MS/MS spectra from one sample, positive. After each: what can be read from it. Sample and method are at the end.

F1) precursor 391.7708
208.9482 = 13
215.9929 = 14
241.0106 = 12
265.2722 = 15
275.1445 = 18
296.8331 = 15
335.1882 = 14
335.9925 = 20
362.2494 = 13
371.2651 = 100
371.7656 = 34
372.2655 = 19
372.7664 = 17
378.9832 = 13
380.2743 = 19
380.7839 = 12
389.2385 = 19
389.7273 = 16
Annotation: Losses from the precursor: HF to 371.7656. It comes off at 575 s.

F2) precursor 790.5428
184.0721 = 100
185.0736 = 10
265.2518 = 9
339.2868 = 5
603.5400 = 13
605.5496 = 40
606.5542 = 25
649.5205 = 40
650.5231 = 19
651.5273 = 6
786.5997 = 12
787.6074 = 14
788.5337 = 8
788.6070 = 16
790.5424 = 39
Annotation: Ion formula probably C45H77NO8P+. A better scan would help confirm this. Confidence 0.59. It comes off at 601 s.
Peak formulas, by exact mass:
  184.0721 = C5H15NO4P+
  265.2518 = C18H33O+
  339.2868 = C21H39O3+
  605.5496 = C39H73O4+
  649.5205 = C43H69O4+
  790.5424 = C45H77NO8P+ precursor

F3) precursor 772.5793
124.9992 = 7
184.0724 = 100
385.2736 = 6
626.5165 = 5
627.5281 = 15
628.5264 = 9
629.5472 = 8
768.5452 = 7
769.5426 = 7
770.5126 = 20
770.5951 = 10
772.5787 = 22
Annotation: Ion C43H83NO8P+, likely [M+H]+ of C43H82NO8P; structure open. Class: Glycerophospholipids. Confidence 0.75. It comes off at 664 s.
Peak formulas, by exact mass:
  124.9992 = C2H6O4P+
  184.0724 = C5H15NO4P+
  385.2736 = C25H37O3+
  628.5264 = C40H70NO4+
  629.5472 = C41H73O4+
  772.5787 = C43H83NO8P+ precursor

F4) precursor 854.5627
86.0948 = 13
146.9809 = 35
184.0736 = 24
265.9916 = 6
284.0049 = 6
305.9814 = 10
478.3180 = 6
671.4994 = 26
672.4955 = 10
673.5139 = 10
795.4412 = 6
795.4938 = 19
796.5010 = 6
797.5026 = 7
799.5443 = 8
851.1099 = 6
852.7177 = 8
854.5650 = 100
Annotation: Ion C48H82NNaO8P+, likely [M+Na]+ of C48H82NO8P; structure open. Class: Glycerophospholipids. A better scan would help confirm this. Confidence 0.91. It comes off at 664 s.
Peak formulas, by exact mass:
  146.9809 = C2H5NaO4P+
  795.4938 = C45H73NaO8P+ loss of C3H9N
  796.5010 = C45H74NaO8P+•
  797.5026 = C45H75NaO8P+ loss of C3H7N
  854.5650 = C48H82NNaO8P+ precursor

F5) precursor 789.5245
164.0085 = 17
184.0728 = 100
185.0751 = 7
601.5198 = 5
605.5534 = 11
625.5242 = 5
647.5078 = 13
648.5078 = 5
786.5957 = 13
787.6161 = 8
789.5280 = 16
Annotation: Ion formula probably C43H76NNaO8P+. What was isolated is the M+1 isotope of that ion. Confidence 0.51. It comes off at 670 s.

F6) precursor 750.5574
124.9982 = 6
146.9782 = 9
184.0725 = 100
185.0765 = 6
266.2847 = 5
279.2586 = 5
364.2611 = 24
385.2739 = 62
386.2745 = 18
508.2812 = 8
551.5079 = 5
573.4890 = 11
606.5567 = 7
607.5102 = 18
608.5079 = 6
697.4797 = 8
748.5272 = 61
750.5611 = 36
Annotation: Ion formula probably C40H81NO9P+. A better scan would help confirm this. Confidence 0.76. It comes off at 672 s.
Peak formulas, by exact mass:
  124.9982 = C2H6O4P+
  184.0725 = C5H15NO4P+
  266.2847 = C18H36N+
  385.2739 = C25H37O3+
  573.4890 = C37H65O4+
  606.5567 = C35H77NO4P+
  750.5611 = C40H81NO9P+ precursor

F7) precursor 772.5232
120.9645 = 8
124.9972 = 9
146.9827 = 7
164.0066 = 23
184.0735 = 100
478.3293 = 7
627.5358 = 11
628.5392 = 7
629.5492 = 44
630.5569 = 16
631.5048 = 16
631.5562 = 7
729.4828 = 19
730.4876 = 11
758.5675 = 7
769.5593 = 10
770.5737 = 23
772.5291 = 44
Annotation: Ion formula probably C45H75NO7P+. A better scan would help confirm this. Confidence 0.67. It comes off at 724 s.
Peak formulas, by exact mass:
  146.9827 = C4H4O4P+
  184.0735 = C5H15NO4P+
  629.5492 = C41H73O4+
  630.5569 = C44H72NO+
  729.4828 = C43H70O7P+ loss of C2H5N
  730.4876 = C43H71O7P+•
  772.5291 = C45H75NO7P+ precursor

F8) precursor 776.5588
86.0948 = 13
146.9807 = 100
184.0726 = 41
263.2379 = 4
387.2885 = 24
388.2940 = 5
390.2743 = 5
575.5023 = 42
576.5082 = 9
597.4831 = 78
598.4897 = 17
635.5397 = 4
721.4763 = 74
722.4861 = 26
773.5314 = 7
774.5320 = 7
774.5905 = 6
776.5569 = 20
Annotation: Ion formula probably C45H79NO7P+. It comes off at 730 s.

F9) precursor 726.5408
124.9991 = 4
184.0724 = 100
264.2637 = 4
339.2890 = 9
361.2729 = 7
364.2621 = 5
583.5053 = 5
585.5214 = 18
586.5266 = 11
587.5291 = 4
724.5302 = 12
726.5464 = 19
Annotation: Composition C41H77NO7P+; not identified further. Class: Glycerophospholipids. A better scan would help confirm this. Confidence 0.96. It comes off at 730 s.
Peak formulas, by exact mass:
  124.9991 = C2H6O4P+
  184.0724 = C5H15NO4P+
  339.2890 = C21H39O3+
  361.2729 = C23H37O3+
  583.5053 = C39H67O3+
  585.5214 = C39H69O3+
  586.5266 = C35H73NO3P+
  726.5464 = C41H77NO7P+ precursor

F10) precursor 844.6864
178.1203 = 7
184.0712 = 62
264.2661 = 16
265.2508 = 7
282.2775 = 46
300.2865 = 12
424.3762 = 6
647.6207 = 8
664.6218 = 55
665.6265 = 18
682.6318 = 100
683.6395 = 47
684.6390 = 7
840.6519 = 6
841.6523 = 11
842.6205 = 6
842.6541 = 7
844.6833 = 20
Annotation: Losses from the precursor: C6H10O5 to 682.6318, C6H12O6 to 664.6218. It comes off at 742 s.

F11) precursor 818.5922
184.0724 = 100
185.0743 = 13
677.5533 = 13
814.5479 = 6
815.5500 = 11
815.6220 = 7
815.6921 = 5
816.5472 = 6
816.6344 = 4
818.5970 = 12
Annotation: Ion C44H85NO10P+, likely [M+H]+ of C44H84NO10P; structure open. Class: Glycerophospholipids. Confidence 0.80. It comes off at 758 s.
Peak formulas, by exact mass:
  184.0724 = C5H15NO4P+
  818.5970 = C44H85NO10P+ precursor

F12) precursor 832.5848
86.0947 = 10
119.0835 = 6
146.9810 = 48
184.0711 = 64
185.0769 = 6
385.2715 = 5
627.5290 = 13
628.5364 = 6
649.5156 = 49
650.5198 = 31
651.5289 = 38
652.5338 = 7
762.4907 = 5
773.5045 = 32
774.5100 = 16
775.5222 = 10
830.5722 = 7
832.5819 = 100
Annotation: Ion formula probably C46H84NNaO8P+. Class: Glycerophospholipids. Confidence 0.61. It comes off at 781 s.
Peak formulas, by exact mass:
  146.9810 = C2H5NaO4P+
  773.5045 = C43H75NaO8P+ loss of C3H9N
  774.5100 = C43H76NaO8P+•
  775.5222 = C43H77NaO8P+ loss of C3H7N
  832.5819 = C46H84NNaO8P+ precursor

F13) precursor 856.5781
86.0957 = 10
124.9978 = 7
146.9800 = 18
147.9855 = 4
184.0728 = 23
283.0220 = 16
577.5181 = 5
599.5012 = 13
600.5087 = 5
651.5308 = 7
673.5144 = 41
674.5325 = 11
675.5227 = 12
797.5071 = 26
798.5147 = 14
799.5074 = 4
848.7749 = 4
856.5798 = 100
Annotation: Ion formula probably C48H84NNaO8P+. Class: Glycerophospholipids. Confidence 0.69. It comes off at 792 s.
Peak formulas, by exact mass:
  86.0957 = C5H12N+
  146.9800 = C2H5NaO4P+
  797.5071 = C45H75NaO8P+ loss of C3H9N
  798.5147 = C45H76NaO8P+•
  799.5074 = C44H75NNaO8P+•
  856.5798 = C48H84NNaO8P+ precursor

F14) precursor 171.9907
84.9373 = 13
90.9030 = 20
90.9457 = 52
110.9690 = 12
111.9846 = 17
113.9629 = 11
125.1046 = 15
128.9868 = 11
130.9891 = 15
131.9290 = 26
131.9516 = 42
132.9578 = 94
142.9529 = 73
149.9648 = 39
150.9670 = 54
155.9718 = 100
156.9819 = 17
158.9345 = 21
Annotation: Reads as inorganic or metal-containing ion. A better scan would help confirm this. Confidence 0.78. It comes off at 899 s.

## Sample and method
Mass spectrometer: maXis
Run type: blank
Data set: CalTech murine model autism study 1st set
